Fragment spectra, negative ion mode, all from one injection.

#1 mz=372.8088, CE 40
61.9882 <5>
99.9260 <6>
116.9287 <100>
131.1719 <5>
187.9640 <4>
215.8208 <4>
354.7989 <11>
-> Reads as inorganic or metal-containing ion. Estimated probability 0.80. RT 19.8 min.

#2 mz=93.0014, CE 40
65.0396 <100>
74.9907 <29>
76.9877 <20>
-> Ion formula probably C2H5O2S-. Another ion of the same compound would help confirm this. The spectrum may be mixed. RT 19.7 min.

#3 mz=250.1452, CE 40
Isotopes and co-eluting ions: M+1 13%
61.9882 <4>
166.0542 <7>
178.0511 <6> C9H8NO3- (C5H12 lost)
214.9268 <6>
218.1185 <5> C13H16NO2- (CH4O lost)
234.1130 <4> C13H16NO3- (CH4 lost)
250.1453 <100> precursor
-> Ion formula probably C14H20NO3-. Estimated probability 0.83. RT 19.8 min.

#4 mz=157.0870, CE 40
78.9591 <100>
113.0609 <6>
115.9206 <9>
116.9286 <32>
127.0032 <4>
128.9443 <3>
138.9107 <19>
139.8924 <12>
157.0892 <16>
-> Reads as inorganic or metal-containing ion. Estimated probability 0.80. The spectrum may be mixed. RT 19.8 min.

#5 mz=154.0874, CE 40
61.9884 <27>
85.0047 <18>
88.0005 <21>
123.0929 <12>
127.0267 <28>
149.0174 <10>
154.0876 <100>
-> Ion formula probably C8H12NO2-. RT 19.8 min.

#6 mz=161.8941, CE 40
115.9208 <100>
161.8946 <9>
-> Reads as inorganic or metal-containing ion. Estimated probability 0.80. The spectrum may be mixed. RT 19.8 min.

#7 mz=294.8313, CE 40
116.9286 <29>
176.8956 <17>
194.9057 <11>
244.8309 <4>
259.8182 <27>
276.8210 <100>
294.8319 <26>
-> Reads as inorganic or metal-containing ion. Estimated probability 0.80. RT 19.8 min.

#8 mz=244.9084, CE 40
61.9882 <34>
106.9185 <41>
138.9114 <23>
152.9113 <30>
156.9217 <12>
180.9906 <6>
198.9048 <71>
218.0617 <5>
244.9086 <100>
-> Reads as inorganic or metal-containing ion. Estimated probability 0.80. The spectrum may be mixed. RT 19.8 min.

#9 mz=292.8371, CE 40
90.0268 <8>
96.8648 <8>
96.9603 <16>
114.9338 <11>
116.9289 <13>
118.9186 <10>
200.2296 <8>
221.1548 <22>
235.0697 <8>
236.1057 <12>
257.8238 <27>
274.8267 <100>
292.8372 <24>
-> Reads as inorganic or metal-containing ion. Estimated probability 0.80. RT 19.8 min.

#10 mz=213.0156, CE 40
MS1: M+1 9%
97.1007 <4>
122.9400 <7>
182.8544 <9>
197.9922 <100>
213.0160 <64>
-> Likely formula C7H6N2O6 ([M-H]-, ion C7H5N2O6-). Estimated probability 0.71. RT 19.8 min.
Ranked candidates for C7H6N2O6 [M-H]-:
COc1cc([N+](=O)[O-])c(O)cc1[N+](=O)[O-] (in silico), p=0.07
2-Methoxy-4,6-dinitrophenol, COc1cc([N+](=O)[O-])cc([N+](=O)[O-])c1O, p=0.06
3,5-dinitroguaiacol, COc1c(O)cc([N+](=O)[O-])cc1[N+](=O)[O-], p=0.03
something else, p=0.84

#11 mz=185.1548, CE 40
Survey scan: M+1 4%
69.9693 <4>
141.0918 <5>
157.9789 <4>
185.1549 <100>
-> Composition C11H21O2-; not identified further. RT 19.8 min.

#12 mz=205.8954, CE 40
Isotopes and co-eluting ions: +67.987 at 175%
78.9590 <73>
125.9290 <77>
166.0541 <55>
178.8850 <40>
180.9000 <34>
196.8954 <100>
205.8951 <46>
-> Reads as inorganic or metal-containing ion. Estimated probability 0.80. RT 19.8 min.

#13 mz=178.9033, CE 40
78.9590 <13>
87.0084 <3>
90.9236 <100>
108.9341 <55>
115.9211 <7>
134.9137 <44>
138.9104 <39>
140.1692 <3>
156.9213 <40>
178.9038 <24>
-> Reads as inorganic or metal-containing ion. Estimated probability 0.80. RT 19.8 min.

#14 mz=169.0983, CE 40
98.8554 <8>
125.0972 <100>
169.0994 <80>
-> Composition C8H13N2O2-; not identified further. This scan alone may not settle the call. The spectrum may be mixed. RT 19.8 min.

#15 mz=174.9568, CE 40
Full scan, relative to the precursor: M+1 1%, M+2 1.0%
78.9591 <43> O3P- metaphosphate
156.9462 <100> CH3O5P2- (H2O lost)
174.9569 <22> precursor
-> Likely Medronic acid, O=P(O)(O)CP(=O)(O)O (CH6O6P2, [M-H]-). Likely class: Organic phosphonic acids and derivatives. Estimated probability 0.81. RT 19.8 min.
Ranked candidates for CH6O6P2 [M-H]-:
Medronic acid, O=P(O)(O)CP(=O)(O)O, p=0.81
something else, p=0.19

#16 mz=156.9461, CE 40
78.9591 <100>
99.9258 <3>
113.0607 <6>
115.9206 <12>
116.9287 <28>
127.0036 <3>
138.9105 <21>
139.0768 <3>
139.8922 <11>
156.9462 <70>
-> Reads as inorganic or metal-containing ion. Estimated probability 0.80. The spectrum may be mixed. RT 19.8 min.

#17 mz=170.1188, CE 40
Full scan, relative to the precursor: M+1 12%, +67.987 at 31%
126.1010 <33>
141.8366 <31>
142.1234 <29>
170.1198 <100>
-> Likely formula C9H17NO2 ([M-H]-, ion C9H16NO2-). RT 19.7 min.

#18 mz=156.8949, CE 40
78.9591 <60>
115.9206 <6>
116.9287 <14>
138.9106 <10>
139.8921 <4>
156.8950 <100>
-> Reads as inorganic or metal-containing ion. Estimated probability 0.80. The spectrum may be mixed. RT 19.8 min.

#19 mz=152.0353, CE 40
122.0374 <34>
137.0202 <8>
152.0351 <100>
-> Likely formula C7H7NO3 ([M-H]-, ion C7H6NO3-). RT 19.8 min.

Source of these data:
Mass spectrometer: Thermo Q Exactive HF-X Orbitrap
Method: negative ion data-dependent MS/MS
Run type: pooled QC
Run details: chromatography: HILIC; SeQuant ZIC- pHILIC (150 x 2.1mm,5um); material: Blood (serum)
Study: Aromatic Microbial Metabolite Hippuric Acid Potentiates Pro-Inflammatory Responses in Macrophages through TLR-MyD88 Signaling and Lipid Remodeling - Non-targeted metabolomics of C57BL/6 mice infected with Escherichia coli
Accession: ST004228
